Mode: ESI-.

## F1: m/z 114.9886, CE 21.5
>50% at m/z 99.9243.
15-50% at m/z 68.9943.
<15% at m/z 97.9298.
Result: Reads as inorganic or metal-containing ion. A better scan would help confirm this. Confidence 0.78. The spectrum may be mixed. Eluted at 1022 s.

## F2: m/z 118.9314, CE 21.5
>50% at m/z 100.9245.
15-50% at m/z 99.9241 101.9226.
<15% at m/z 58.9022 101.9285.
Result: Reads as inorganic or metal-containing ion. Confidence 0.80. The spectrum may be mixed. Eluted at 1022 s.

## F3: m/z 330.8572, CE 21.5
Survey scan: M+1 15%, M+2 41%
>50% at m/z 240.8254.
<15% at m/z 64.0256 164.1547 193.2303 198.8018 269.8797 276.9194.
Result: Reads as inorganic or metal-containing ion. Confidence 0.65. Eluted at 1022 s.

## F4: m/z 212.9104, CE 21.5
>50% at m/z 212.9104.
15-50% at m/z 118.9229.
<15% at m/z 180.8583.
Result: Reads as inorganic or metal-containing ion. Confidence 0.80. Eluted at 1023 s.

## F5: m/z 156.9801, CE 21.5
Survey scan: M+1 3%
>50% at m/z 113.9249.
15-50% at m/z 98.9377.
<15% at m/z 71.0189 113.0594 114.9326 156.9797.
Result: Reads as inorganic or metal-containing ion. Confidence 0.80. Eluted at 1023 s.

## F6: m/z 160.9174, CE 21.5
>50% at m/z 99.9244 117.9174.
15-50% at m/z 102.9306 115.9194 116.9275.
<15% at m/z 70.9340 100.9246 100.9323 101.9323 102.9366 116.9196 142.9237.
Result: Reads as inorganic or metal-containing ion. Confidence 0.80. The spectrum may be mixed. Eluted at 1023 s.

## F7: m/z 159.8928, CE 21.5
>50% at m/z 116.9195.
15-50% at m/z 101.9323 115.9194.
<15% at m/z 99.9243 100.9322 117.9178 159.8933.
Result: Reads as inorganic or metal-containing ion. Confidence 0.80. The spectrum may be mixed. Eluted at 1024 s.

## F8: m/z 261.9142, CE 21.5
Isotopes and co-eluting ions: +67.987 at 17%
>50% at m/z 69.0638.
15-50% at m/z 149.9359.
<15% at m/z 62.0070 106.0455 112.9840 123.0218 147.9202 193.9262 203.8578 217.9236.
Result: Reads as inorganic or metal-containing ion. A better scan would help confirm this. Confidence 0.78. Eluted at 1024 s.

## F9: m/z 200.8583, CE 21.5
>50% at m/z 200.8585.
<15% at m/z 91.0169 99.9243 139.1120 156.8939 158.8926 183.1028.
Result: Reads as inorganic or metal-containing ion. Confidence 0.80. Eluted at 1024 s.

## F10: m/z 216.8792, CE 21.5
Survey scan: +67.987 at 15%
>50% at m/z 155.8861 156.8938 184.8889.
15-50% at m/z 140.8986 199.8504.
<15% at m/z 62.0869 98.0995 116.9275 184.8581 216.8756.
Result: Reads as inorganic or metal-containing ion. Confidence 0.80. Eluted at 1024 s.

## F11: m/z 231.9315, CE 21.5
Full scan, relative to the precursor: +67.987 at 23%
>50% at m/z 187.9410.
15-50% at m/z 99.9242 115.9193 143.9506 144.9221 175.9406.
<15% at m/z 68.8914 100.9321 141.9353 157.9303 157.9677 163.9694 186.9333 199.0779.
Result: Reads as inorganic or metal-containing ion. Confidence 0.80. Eluted at 1025 s.

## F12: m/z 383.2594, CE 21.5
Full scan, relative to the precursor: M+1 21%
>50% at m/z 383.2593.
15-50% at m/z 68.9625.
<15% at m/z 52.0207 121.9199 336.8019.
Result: Ion formula probably C25H35O3-. Eluted at 1025 s.

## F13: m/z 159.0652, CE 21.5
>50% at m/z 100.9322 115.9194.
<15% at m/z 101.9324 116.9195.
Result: Reads as inorganic or metal-containing ion. Confidence 0.80. The spectrum may be mixed. Eluted at 1025 s.

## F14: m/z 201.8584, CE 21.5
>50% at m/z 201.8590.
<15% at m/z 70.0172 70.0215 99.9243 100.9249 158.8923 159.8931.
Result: Reads as inorganic or metal-containing ion. A better scan would help confirm this. Confidence 0.78. Eluted at 1025 s.

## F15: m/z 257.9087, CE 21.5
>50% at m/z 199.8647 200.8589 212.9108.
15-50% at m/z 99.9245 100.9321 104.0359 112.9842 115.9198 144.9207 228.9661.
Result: Reads as inorganic or metal-containing ion. Confidence 0.80. Eluted at 1025 s.

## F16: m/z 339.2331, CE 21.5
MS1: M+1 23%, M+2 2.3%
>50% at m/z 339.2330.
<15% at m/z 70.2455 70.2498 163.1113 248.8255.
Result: Composition C23H31O2-; not identified further. Eluted at 1026 s.

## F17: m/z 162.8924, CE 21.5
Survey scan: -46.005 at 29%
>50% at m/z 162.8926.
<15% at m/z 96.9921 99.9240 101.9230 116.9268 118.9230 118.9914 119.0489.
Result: Reads as inorganic or metal-containing ion. A better scan would help confirm this. Confidence 0.78. Eluted at 1026 s.

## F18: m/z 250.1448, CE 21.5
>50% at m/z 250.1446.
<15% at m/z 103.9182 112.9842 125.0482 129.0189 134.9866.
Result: Reads as inorganic or metal-containing ion. A better scan would help confirm this. Confidence 0.78. Eluted at 1026 s.

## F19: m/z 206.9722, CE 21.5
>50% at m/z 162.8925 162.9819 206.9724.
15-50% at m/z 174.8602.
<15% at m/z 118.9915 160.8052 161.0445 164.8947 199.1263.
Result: Reads as inorganic or metal-containing ion. Confidence 0.80. The spectrum may be mixed. Eluted at 1027 s.

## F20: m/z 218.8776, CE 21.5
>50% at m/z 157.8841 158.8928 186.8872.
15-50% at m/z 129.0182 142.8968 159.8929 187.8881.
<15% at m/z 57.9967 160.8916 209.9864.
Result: Reads as inorganic or metal-containing ion. Confidence 0.80. Eluted at 1027 s.

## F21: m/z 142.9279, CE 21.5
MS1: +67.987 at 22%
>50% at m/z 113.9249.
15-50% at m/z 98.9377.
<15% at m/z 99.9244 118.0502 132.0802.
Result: Reads as inorganic or metal-containing ion. Confidence 0.80. Eluted at 1027 s.

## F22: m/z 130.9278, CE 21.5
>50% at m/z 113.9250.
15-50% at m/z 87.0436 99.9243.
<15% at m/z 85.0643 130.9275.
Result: Reads as inorganic or metal-containing ion. Confidence 0.80. The spectrum may be mixed. Eluted at 1028 s.

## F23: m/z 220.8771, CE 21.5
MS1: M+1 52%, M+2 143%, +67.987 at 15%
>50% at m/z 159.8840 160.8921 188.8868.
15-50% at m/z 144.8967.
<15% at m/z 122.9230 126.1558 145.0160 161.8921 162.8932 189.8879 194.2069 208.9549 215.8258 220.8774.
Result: Reads as inorganic or metal-containing ion. Confidence 0.80. Eluted at 1028 s.

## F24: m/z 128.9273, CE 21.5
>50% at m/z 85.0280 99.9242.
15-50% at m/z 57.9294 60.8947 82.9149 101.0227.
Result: Reads as inorganic or metal-containing ion. A better scan would help confirm this. Confidence 0.78. The spectrum may be mixed. Eluted at 1029 s.

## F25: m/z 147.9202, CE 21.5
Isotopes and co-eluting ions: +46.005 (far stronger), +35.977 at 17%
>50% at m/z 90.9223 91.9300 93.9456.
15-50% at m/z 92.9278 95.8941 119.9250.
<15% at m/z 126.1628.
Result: Reads as inorganic or metal-containing ion. Confidence 0.80. Eluted at 1030 s.

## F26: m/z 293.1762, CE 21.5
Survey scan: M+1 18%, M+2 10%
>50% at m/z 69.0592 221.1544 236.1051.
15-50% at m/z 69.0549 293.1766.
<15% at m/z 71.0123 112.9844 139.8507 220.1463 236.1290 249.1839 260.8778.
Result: Ion C17H25O4-, likely [M-H]- of C17H26O4; structure open. A better scan would help confirm this. Confidence 0.92. Eluted at 1030 s.

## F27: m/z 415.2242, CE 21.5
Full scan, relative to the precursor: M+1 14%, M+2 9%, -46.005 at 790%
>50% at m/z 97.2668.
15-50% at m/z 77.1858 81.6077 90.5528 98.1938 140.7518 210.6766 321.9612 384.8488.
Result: Ion formula probably C23H31N2O5-. A better scan would help confirm this. Some main peaks are unassigned, so the spectrum may be mixed. Eluted at 1030 s.

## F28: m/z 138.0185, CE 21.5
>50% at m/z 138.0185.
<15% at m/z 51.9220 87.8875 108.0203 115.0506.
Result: Reads as inorganic or metal-containing ion. A better scan would help confirm this. Confidence 0.78. Eluted at 1031 s.

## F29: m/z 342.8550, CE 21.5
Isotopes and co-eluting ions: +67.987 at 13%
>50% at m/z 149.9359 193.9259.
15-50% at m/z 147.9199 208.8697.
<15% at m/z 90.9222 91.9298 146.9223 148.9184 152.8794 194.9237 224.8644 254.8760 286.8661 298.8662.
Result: Reads as inorganic or metal-containing ion. Confidence 0.80. Eluted at 1031 s.

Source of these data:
Species: Solanum lycopersicum
Mass spectrometer: Thermo Q Exactive Plus Orbitrap
Study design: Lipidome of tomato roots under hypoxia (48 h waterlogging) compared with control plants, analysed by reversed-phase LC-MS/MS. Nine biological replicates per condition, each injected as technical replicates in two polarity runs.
Sample: extract: isopropanol/chloroform/methanol lipid extraction; strain: Moneymaker; method: C30 reversed phase, negative mode; material: roots; treatment: hypoxia (48 h waterlogging)
Project: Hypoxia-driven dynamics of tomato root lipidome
